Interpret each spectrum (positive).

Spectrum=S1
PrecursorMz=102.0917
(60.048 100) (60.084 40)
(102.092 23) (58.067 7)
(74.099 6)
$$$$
Best ion formula, uncertain: C5H12NO+. RT 9.0 min.

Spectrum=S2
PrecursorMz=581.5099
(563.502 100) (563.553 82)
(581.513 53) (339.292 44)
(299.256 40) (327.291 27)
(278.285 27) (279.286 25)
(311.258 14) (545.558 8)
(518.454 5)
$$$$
C36H69O5+; most likely C36H68O5 as [M+H]+. No structure assigned. RT 7.6 min.

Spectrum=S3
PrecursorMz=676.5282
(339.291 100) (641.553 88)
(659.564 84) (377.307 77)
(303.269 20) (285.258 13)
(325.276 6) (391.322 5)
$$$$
Best ion formula, uncertain: C39H75KNO5+. Another ion of the same compound would help confirm this. RT 8.1 min.
Peak assignments: 285.258: C21H33+ | 303.269: C21H35O+ | 339.291: C21H39O3+ | 377.307: C24H41O3+ | 391.322: C25H43O3+

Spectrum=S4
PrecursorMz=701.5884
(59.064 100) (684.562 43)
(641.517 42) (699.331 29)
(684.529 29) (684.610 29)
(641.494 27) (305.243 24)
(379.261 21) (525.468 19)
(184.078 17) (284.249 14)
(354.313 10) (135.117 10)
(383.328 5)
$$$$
Precursor loses NH3 to 684.562. By mass alone: 135.117 C10H15+. RT 7.8 min.

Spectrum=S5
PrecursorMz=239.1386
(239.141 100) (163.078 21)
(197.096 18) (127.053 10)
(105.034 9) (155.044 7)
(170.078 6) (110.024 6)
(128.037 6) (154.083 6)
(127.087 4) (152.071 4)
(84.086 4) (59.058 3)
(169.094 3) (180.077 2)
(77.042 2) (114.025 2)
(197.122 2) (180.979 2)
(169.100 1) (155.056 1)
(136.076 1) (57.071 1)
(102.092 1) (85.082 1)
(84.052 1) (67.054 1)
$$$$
By mass alone: 152.071 C8H10NO2+, 127.087 C6H11N2O+, 110.024 C5H4NO2+, 102.092 C5H12NO+, 57.071 C4H9+. RT 8.8 min.

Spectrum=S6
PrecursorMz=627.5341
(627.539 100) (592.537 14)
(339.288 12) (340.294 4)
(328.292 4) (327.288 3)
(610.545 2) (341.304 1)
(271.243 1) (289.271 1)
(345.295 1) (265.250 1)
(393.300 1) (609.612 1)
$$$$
Best ion formula, uncertain: C41H71O4+. Another ion of the same compound would help confirm this. RT 8.0 min.

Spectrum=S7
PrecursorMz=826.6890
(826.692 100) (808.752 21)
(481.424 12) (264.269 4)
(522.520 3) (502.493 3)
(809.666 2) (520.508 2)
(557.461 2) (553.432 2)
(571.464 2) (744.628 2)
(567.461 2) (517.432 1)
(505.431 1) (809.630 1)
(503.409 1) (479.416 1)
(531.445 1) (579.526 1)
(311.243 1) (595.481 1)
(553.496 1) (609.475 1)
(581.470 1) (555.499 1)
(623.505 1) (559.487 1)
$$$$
Best ion formula, uncertain: C52H92NO6+. RT 9.5 min.

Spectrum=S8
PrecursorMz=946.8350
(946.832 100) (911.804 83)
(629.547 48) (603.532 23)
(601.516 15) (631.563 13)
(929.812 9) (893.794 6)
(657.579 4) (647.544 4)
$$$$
Best ion formula, uncertain: C59H110NO7+. The selected precursor is its M+2 isotope peak. RT 9.7 min.

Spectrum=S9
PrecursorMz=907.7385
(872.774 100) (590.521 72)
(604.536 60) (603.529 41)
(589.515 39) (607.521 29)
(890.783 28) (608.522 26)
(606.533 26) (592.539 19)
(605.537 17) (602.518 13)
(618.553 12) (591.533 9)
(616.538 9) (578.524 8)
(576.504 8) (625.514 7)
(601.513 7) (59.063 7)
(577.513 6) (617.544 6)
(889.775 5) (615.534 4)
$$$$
Best ion formula, uncertain: C56H100NaO7+. Another ion of the same compound would help confirm this. RT 9.6 min.

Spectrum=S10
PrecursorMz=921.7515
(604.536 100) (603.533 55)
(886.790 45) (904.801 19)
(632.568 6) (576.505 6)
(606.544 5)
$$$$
Composition C57H102NaO7+; not identified further. Another ion of the same compound would help confirm this. RT 9.6 min.

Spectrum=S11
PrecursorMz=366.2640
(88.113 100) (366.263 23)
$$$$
Best ion formula, uncertain: C21H36NO4+. A better scan would help confirm this. RT 8.3 min.

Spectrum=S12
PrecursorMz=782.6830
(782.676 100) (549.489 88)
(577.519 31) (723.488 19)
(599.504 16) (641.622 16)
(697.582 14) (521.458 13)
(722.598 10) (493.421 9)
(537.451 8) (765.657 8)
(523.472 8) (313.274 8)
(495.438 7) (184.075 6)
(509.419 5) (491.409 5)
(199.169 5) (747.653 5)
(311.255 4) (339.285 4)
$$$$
Best ion formula, uncertain: C47H92NO7+. The call may need more than this one scan. RT 8.7 min.
Peak assignments: 184.075: C12H10NO+ | 199.169: C12H23O2+ | 313.274: C19H37O3+ | 495.438: C31H59O4+ | 509.419: C31H57O5+ | 521.458: C33H61O4+ | 523.472: C33H63O4+ | 537.451: C33H61O5+ | 549.489: C35H65O4+ | 577.519: C37H69O4+ | 641.622: C44H81O2+ | 747.653: C47H87O6+ | 765.657: C47H89O7+

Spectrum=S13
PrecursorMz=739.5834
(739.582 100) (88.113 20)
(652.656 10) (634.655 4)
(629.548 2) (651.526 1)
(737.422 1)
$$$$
Composition C45H80NaO6+; not identified further. Another ion of the same compound would help confirm this. RT 9.0 min.

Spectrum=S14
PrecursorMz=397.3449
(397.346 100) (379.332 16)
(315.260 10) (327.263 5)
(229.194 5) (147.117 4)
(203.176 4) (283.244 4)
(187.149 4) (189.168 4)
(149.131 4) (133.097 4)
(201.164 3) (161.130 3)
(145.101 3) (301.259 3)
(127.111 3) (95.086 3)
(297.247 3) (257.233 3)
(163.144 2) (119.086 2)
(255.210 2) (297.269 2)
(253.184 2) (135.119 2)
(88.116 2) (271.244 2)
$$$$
Composition C28H45O+; not identified further. A better scan would help confirm this. RT 9.7 min.

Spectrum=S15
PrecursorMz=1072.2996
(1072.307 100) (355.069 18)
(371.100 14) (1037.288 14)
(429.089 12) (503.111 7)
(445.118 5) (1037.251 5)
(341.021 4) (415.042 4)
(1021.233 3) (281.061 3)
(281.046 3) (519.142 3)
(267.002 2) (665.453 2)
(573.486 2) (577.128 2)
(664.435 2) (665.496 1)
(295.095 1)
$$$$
Likely siloxane background ion. RT 7.7 min.

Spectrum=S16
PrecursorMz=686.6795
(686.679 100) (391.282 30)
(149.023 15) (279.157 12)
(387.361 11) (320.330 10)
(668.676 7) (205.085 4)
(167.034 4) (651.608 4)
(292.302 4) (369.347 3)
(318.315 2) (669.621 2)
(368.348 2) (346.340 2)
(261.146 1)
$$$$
Composition C46H88NO2+; not identified further. Another ion of the same compound would help confirm this. RT 9.3 min.

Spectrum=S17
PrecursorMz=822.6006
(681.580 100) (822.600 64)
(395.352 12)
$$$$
Composition C47H85NO8P+; not identified further. RT 7.6 min.

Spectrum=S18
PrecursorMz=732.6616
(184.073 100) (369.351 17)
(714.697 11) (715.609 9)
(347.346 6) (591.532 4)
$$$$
Candidate ion formulas, none certain: C43H91NO5P+ (score 0.13, explains 53%). RT 9.3 min.

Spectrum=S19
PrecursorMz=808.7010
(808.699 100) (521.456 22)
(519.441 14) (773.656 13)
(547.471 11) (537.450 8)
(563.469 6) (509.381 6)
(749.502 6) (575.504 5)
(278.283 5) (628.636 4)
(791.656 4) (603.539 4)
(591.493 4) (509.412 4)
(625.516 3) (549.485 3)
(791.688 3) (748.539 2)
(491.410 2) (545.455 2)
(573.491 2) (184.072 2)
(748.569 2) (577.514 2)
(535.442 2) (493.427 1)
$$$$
Tentatively the lipid HexCer 43:1;O2 (C49H95NO8, [M+H-H2O]+). Another ion of the same compound would help confirm this. RT 8.5 min.
Peak assignments: 278.283: C19H36N+ | 491.410: C31H55O4+ | 493.427: C31H57O4+ | 509.381: C30H53O6+ | 519.441: C33H59O4+ | 521.456: C33H61O4+ | 537.450: C33H61O5+ | 547.471: C35H63O4+ | 549.485: C35H65O4+ | 563.469: C35H63O5+ | 575.504: C37H67O4+ | 628.636: C43H82NO+ | 808.699: precursor

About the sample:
Source: Homo sapiens
Genotype: empty vector control
Time: 24 h
Method: positive mode QTOF lipidomics
Strain: HuH-7 Lok
Medium: delipidated serum DMEM
Treatment: oleic acid 200 uM
Material: cultured hepatoma cells
Study: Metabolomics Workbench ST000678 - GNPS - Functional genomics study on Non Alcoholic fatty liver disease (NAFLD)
